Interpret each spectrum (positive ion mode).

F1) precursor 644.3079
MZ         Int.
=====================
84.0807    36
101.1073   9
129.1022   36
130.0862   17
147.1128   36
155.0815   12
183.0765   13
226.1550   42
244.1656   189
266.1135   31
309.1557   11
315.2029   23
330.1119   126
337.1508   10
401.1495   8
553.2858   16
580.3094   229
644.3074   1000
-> Tentative composition C27H46N7O9S+. RT 3.4 min.
Assigned peaks: 84.0807 C5H10N+; 129.1022 C6H13N2O+; 130.0862 C6H12NO2+; 147.1128 C6H15N2O2+; 155.0815 C7H11N2O2+; 183.0765 C8H11N2O3+; 226.1550 C11H20N3O2+; 244.1656 C11H22N3O3+; 266.1135 C12H16N3O4+; 309.1557 C14H21N4O4+; 315.2029 C14H27N4O4+; 337.1508 C15H21N4O5+; 553.2858 C26H41N4O9+ loss of CH5N3S; 580.3094 C26H42N7O8+ loss of CH4OS; 644.3074 C27H46N7O9S+ (precursor)

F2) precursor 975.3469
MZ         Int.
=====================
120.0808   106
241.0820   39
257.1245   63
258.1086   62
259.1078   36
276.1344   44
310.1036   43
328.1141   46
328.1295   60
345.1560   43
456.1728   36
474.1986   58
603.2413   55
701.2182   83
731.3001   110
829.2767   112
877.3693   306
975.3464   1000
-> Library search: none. Formula: undetermined. Neutral losses: H3PO4 to 877.3693. Low-mass fragments fit 120.0808 C8H10N+. RT 3.4 min.

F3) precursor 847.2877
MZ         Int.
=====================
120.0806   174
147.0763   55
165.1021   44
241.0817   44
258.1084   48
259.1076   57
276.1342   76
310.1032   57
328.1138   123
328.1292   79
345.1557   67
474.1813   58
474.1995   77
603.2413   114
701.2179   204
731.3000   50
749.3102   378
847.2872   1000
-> C32H48N8O17P+; most likely C32H47N8O17P as [M+H]+. No structure assigned. Class: Polypeptides. RT 3.4 min.
Possible structures for C32H47N8O17P [M+H]+ (probability): NC(=O)CCC(NC(=O)C(CCC(=O)O)NC(=O)C(CCC(=O)O)NC(=O)C(COP(=O)(O)O)NC(=O)C(CCC(N)=O)NC(=O)C(N)Cc1ccccc1)C(=O)O (in silico) (14%); other (86%)
Assigned peaks: 120.0806 C8H10N+; 147.0763 C5H11N2O3+; 258.1084 C10H16N3O5+; 259.1076 C14H15N2O3+; 276.1342 C14H18N3O3+; 328.1138 C13H18N3O7+; 328.1292 C17H18N3O4+; 345.1557 C17H21N4O4+; 731.3000 C30H48N6O13P+; 749.3102 C32H45N8O13+ loss of H3PO4; 847.2872 C32H48N8O17P+ (precursor)

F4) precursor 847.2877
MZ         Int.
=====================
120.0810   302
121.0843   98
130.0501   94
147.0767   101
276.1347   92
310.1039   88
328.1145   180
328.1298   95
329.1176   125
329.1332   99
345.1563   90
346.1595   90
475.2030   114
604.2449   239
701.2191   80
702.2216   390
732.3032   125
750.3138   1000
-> Tentative composition C32H48N8O17P+. A better scan would help confirm this. RT 3.4 min.

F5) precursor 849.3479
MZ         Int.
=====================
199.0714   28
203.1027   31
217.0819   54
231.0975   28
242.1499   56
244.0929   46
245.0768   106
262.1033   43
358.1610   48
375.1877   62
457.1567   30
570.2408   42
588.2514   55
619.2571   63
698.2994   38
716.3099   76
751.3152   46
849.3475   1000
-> C33H53N8O18+; most likely C33H52N8O18 as [M+H]+. No structure assigned. Class: Carboxylic acids and derivatives. A better scan would help confirm this. RT 3.4 min.
Assigned peaks: 199.0714 C8H11N2O4+; 203.1027 C8H15N2O4+; 217.0819 C8H13N2O5+; 231.0975 C9H15N2O5+; 242.1499 C11H20N3O3+; 244.0929 C9H14N3O5+; 245.0768 C9H13N2O6+; 262.1033 C9H16N3O6+; 570.2408 C24H36N5O11+; 588.2514 C24H38N5O12+; 849.3475 C33H53N8O18+ (precursor)

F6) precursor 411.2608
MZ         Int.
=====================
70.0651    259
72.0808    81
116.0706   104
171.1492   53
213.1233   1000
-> [M+H]+ of C20H34N4O5; probably CC(C)C(N)C(=O)NC(C(=O)N1CCCC1C(=O)N1CCCC1C(=O)O)C(C)C or a near isomer. Class: Polypeptides. RT 3.4 min.
Possible structures for C20H34N4O5 [M+H]+ (probability): CC(C)C(N)C(=O)NC(C(=O)N1CCCC1C(=O)N1CCCC1C(=O)O)C(C)C (76%); other (24%)
Assigned peaks: 70.0651 C4H8N+; 72.0808 C4H10N+; 116.0706 C5H10NO2+; 171.1492 C9H19N2O+; 213.1233 C10H17N2O3+

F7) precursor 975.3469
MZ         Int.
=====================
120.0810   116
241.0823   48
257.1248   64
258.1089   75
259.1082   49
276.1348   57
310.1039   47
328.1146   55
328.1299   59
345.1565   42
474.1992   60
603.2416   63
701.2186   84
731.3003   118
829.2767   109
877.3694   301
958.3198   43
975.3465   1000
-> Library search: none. Formula: undetermined. Neutral losses: NH3 to 958.3198, H3PO4 to 877.3694. Low-mass fragments fit 120.0810 C8H10N+. RT 3.5 min.

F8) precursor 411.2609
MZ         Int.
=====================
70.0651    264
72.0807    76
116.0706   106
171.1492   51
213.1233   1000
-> [M+H]+ of C20H34N4O5; probably CC(C)C(N)C(=O)NC(C(=O)N1CCCC1C(=O)N1CCCC1C(=O)O)C(C)C or a near isomer. Class: Polypeptides. RT 3.5 min.
Possible structures for C20H34N4O5 [M+H]+ (probability): CC(C)C(N)C(=O)NC(C(=O)N1CCCC1C(=O)N1CCCC1C(=O)O)C(C)C (76%); other (24%)
Assigned peaks: 70.0651 C4H8N+; 72.0807 C4H10N+; 116.0706 C5H10NO2+; 171.1492 C9H19N2O+; 213.1233 C10H17N2O3+

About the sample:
Source: Escherichia coli
Instrument: Orbitrap Fusion Lumos
Preparation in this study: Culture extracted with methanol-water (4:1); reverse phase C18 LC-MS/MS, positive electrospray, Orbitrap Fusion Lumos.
This injection: treatment: taurocholic acid and glycocholic acid; strain: BL21(DE3); bile acid set: conjugated (TG); genotype: expressing Bifidobacterium bile salt hydrolase; extract: methanol-water (4:1); method: C18 reverse phase, positive ESI, Orbitrap Fusion Lumos; material: bacterial culture
Project: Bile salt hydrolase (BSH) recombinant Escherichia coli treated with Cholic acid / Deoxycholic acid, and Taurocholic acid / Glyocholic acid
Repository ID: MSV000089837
